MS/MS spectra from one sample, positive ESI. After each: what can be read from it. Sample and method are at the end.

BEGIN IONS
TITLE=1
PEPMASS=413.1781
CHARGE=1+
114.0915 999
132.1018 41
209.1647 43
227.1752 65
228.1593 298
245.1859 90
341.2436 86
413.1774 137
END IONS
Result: Low-mass fragments fit 114.0915 C6H12NO+. RT = 2.1 min

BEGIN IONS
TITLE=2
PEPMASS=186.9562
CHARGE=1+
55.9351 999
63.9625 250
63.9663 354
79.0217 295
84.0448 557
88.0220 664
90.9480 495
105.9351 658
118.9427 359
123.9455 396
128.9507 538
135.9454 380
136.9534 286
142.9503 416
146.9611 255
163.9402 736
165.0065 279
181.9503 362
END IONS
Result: Likely inorganic or metal-containing ion. RT = 1.8 min

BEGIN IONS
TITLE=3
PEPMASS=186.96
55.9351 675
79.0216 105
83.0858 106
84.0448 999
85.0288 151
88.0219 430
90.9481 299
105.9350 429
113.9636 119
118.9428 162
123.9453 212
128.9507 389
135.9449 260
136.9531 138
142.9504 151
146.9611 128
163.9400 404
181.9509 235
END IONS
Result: Likely inorganic or metal-containing ion. RT = 2.0 min

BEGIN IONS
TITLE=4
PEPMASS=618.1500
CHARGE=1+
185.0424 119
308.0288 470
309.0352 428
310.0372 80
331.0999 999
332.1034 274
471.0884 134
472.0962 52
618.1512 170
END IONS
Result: Likely kaempferol-3-O-rutinoside, CC1OC(OCC2OC(Oc3c(-c4ccc(O)cc4)oc4cc(O)cc(O)c4c3=O)C(O)C(O)C2O)C(O)C(O)C1O or a close isomer (C27H30O15, [M+Na]+). Class: Flavonoids. What was isolated is the M+1 isotope of that ion. RT = 2.1 min

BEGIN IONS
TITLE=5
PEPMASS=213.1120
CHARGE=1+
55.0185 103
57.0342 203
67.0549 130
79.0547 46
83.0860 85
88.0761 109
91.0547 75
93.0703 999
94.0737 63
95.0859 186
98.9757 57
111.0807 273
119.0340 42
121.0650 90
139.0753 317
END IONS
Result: Low-mass fragments fit 121.0650 C8H9O+, 111.0807 C7H11O+, 95.0859 C7H11+, 93.0703 C7H9+, 91.0547 C7H7+, 88.0761 C4H10NO+, 83.0860 C6H11+, 67.0549 C5H7+, 57.0342 C3H5O+, 55.0185 C3H3O+. RT = 1.7 min

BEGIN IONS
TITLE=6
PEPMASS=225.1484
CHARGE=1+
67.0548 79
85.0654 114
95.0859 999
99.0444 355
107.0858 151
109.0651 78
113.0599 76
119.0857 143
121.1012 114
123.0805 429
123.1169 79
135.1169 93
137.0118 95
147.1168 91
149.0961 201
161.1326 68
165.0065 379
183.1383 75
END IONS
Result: Low-mass fragments fit 161.1326 C12H17+, 149.0961 C10H13O+, 123.1169 C9H15+, 123.0805 C8H11O+, 119.0857 C9H11+, 113.0599 C6H9O2+, 109.0651 C7H9O+, 107.0858 C8H11+, 99.0444 C5H7O2+, 95.0859 C7H11+, 85.0654 C5H9O+, 67.0548 C5H7+. RT = 1.7 min

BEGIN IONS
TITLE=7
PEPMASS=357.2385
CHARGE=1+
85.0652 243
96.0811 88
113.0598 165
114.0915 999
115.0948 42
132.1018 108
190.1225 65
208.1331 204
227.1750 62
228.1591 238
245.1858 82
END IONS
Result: Low-mass fragments fit 114.0915 C6H12NO+, 113.0598 C6H9O2+, 96.0811 C6H10N+, 85.0652 C5H9O+. RT = 2.0 min

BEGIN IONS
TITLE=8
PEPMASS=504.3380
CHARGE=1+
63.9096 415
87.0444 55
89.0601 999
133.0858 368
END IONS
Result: Low-mass fragments fit 89.0601 C4H9O2+, 87.0444 C4H7O2+. Often a marker: 89.0601 (polyethylene glycol unit); isomers are possible. RT = 1.8 min

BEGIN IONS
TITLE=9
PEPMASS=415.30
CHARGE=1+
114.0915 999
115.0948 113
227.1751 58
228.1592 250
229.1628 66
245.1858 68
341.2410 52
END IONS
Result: Likely formula C21H39N3O5 ([M+H]+, ion C21H40N3O5+). What was isolated is the M+1 isotope of that ion. RT = 2.1 min

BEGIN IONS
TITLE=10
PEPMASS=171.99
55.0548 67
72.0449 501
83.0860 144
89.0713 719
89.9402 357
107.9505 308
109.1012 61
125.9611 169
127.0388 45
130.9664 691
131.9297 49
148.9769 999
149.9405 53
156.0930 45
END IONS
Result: Likely inorganic or metal-containing ion. RT = 1.9 min

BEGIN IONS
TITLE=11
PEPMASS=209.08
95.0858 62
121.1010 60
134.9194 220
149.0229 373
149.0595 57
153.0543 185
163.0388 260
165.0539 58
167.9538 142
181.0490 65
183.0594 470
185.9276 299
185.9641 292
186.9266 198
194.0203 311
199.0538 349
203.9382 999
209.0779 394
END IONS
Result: Low-mass fragments fit 95.0858 C7H11+. RT = 1.8 min

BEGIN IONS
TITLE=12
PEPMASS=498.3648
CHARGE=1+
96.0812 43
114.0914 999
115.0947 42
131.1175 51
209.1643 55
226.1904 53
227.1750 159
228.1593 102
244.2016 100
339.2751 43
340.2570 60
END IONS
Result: Low-mass fragments fit 114.0914 C6H12NO+. RT = 1.8 min

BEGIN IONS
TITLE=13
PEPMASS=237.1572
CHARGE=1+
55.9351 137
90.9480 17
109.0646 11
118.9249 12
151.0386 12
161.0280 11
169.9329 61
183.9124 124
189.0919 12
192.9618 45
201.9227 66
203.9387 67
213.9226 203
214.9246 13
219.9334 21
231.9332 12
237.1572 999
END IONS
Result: Likely inorganic or metal-containing ion. RT = 1.9 min

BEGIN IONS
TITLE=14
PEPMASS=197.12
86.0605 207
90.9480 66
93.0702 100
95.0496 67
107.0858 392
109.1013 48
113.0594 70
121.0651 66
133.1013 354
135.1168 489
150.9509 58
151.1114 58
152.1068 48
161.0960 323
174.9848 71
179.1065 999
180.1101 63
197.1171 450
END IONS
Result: Unknown. RT = 1.7 min

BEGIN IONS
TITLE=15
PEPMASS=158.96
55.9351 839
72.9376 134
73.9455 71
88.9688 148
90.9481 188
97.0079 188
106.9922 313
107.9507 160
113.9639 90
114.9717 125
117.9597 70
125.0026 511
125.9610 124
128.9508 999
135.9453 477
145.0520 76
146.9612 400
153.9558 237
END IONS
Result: Likely inorganic or metal-containing ion. RT = 1.9 min

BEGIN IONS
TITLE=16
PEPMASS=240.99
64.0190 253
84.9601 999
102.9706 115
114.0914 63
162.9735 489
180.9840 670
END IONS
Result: Likely inorganic or metal-containing ion. RT = 1.8 min

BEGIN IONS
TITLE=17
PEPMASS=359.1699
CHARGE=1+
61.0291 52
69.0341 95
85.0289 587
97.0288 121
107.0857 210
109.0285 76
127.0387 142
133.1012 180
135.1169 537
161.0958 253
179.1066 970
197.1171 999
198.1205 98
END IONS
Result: Low-mass fragments fit 109.0285 C6H5O2+, 107.0857 C8H11+, 97.0288 C5H5O2+, 85.0289 C4H5O2+, 69.0341 C4H5O+, 61.0291 C2H5O2+. RT = 1.7 min

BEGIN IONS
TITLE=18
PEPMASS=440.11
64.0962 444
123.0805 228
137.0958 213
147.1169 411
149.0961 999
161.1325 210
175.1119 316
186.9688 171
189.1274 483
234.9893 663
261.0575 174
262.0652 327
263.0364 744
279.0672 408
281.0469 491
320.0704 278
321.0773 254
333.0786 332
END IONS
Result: Reads as iron adduct ion (FeC16H31NO7Cl+). RT = 1.7 min

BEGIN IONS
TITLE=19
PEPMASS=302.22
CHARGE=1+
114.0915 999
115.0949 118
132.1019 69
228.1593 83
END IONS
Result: Low-mass fragments fit 114.0915 C6H12NO+. RT = 1.9 min

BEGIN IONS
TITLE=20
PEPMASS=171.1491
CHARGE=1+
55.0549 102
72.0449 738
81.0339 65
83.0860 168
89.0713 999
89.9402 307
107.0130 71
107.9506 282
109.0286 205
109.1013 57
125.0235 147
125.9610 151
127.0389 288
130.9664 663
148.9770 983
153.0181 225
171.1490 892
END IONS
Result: Low-mass fragments fit 109.1013 C8H13+, 89.0713 C3H9N2O+, 83.0860 C6H11+, 72.0449 C3H6NO+, 55.0549 C4H7+. RT = 1.9 min

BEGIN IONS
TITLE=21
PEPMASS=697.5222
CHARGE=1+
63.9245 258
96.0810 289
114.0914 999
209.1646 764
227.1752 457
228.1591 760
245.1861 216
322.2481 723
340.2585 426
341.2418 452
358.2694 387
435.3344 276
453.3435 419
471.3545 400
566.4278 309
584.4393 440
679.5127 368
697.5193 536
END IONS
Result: Low-mass fragments fit 114.0914 C6H12NO+, 96.0810 C6H10N+. RT = 2.0 min

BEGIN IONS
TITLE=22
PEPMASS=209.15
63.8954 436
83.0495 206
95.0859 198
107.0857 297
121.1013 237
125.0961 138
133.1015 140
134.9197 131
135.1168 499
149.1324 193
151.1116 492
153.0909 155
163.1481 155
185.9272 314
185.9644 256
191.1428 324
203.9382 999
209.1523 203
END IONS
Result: Not annotated. RT = 1.9 min

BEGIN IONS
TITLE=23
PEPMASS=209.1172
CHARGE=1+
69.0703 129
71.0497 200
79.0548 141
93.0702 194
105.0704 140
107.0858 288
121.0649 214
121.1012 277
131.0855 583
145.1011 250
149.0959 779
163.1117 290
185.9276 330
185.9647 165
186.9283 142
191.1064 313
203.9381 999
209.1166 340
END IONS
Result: Low-mass fragments fit 131.0855 C10H11+, 121.0649 C8H9O+, 107.0858 C8H11+, 105.0704 C8H9+, 93.0702 C7H9+, 79.0548 C6H7+, 71.0497 C4H7O+, 69.0703 C5H9+. RT = 1.8 min

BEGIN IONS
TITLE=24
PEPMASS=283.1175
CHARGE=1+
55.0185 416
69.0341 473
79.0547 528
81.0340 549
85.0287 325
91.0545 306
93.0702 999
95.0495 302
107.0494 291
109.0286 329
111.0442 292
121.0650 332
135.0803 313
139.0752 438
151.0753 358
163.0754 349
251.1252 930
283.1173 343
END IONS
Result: Low-mass fragments fit 121.0650 C8H9O+, 111.0442 C6H7O2+, 109.0286 C6H5O2+, 107.0494 C7H7O+, 95.0495 C6H7O+, 93.0702 C7H9+, 91.0545 C7H7+, 85.0287 C4H5O2+, 81.0340 C5H5O+, 79.0547 C6H7+, 69.0341 C4H5O+, 55.0185 C3H3O+. Often a marker: 91.0545 (benzyl or tropylium); isomers are possible. RT = 2.0 min

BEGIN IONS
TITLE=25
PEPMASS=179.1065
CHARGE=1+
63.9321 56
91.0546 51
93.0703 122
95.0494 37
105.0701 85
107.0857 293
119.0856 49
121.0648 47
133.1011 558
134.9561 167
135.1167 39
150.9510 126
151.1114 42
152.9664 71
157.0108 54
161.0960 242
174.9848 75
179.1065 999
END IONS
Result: Low-mass fragments fit 121.0648 C8H9O+, 119.0856 C9H11+, 107.0857 C8H11+, 105.0701 C8H9+, 95.0494 C6H7O+, 93.0703 C7H9+, 91.0546 C7H7+. RT = 2.1 min

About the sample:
Organism or sample type: Euphorbiaceae
MS platform: Q-Exactive Plus
Preparation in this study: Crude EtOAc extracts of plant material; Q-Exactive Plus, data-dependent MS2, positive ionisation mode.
Material: plant crude extract
Setting: New Caledonia
Method: Q-Exactive Plus, ddMS2, positive mode
Extract: ethyl acetate
Data set: New Caledonian Euphorbiaceae part1
Tags: euphorbiaceae, new-caledonia
